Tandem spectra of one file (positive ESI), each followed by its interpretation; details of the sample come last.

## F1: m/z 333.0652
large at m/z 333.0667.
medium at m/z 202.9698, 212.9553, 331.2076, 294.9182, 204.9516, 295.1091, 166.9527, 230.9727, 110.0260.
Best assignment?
Tentative composition C12H14N4NaO4S+. This ion alone may not settle the call. Some main peaks are unassigned, so the spectrum may be mixed. Elutes at 163 s.

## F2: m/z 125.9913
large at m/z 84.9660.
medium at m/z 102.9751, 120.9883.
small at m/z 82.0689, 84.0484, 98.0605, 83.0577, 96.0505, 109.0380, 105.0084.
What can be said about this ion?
Reads as inorganic or metal-containing ion. This scan alone may not settle the call. Estimated probability 0.73. Elutes at 167 s.

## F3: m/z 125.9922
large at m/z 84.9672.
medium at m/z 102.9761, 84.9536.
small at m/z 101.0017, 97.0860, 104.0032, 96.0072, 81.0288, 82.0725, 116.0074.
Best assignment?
Reads as inorganic or metal-containing ion. This scan alone may not settle the call. Estimated probability 0.73. Elutes at 171 s.

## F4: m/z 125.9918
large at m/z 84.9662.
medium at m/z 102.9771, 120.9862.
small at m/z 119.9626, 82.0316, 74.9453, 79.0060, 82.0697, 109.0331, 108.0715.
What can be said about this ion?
Reads as inorganic or metal-containing ion. Estimated probability 0.80. Elutes at 175 s.

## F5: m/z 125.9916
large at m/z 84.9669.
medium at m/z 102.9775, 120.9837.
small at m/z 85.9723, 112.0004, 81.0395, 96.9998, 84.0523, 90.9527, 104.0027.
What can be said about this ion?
Reads as inorganic or metal-containing ion. Estimated probability 0.80. Elutes at 178 s.

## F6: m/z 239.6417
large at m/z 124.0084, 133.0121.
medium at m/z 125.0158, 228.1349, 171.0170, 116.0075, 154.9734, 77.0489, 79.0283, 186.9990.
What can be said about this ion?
No formula scored well. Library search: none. Elutes at 185 s.

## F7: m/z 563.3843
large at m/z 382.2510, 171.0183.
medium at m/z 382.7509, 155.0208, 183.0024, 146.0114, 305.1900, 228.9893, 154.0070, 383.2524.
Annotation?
No formula scored well. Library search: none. Elutes at 190 s.

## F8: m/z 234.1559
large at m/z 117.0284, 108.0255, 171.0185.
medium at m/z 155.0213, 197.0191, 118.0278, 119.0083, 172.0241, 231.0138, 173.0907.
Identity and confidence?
No formula scored well. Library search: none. Elutes at 191 s.

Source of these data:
Instrument: impact
Run type: blank
Method: aqueous extract, LC-MS positive
Title: Leishmania major ear infection Apr 2017
MassIVE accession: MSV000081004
